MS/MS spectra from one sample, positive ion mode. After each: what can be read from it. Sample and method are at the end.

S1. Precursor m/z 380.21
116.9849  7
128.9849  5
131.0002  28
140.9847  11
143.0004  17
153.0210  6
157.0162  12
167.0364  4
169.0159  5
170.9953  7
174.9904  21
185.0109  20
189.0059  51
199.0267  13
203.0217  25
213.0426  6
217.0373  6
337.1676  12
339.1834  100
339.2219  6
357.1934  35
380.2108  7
Likely metal adduct ion. Retention time: 358 s.

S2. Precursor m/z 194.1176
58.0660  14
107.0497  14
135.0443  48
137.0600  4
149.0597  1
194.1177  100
Fragments with one fitting formula: 137.0600 C8H9O2+, 107.0497 C7H7O+. Retention time: 359 s.

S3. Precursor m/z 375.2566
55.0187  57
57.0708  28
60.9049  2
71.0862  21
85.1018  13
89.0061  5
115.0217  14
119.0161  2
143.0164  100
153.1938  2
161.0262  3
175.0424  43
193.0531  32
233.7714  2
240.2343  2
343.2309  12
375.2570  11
Fragments with one fitting formula: 85.1018 C6H13+. Retention time: 360 s.

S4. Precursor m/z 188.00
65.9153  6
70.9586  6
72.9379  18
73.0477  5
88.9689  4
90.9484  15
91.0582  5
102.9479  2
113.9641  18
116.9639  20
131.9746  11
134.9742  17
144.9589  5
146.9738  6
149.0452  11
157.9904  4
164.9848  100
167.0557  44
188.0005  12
Likely inorganic or metal-containing ion. Retention time: 367 s.

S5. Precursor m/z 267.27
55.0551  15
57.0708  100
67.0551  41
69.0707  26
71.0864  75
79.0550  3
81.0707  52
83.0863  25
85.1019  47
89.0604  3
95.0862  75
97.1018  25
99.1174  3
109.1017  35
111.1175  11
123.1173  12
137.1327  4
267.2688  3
Fragments with one fitting formula: 123.1173 C9H15+, 111.1175 C8H15+, 109.1017 C8H13+, 97.1018 C7H13+, 95.0862 C7H11+. Retention time: 368 s.

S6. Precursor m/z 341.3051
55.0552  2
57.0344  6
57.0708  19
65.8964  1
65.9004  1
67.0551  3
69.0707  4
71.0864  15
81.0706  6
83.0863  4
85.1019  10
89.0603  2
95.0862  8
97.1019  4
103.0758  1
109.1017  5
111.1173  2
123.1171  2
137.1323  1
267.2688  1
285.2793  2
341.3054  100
Fragments with one fitting formula: 123.1171 C9H15+, 111.1173 C8H15+, 109.1017 C8H13+, 103.0758 C5H11O2+, 89.0603 C4H9O2+. Retention time: 368 s.

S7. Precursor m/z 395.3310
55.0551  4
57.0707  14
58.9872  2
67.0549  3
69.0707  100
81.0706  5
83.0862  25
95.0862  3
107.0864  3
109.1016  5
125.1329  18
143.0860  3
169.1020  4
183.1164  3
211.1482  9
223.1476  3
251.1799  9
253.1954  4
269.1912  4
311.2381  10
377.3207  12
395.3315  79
Fragments with one fitting formula: 125.1329 C9H17+. Retention time: 373 s.

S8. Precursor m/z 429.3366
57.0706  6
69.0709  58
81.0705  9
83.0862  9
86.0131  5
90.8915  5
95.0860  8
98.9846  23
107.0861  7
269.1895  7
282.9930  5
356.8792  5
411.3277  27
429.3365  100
Fragments with one fitting formula: 107.0861 C8H11+, 95.0860 C7H11+, 81.0705 C6H9+. Retention time: 374 s.

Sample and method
Organism: Arthrinium phaeospermum
Instrument: Q Exactive Plus
Preparation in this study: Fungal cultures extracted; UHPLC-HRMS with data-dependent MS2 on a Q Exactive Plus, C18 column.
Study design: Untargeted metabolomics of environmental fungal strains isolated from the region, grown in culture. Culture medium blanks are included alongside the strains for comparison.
Method: UHPLC-HRMS ddMS2 C18 Q Exactive Plus
Project: environmental fungi dataset 01
Keywords: fungi, specialized metabolism, environmental strains
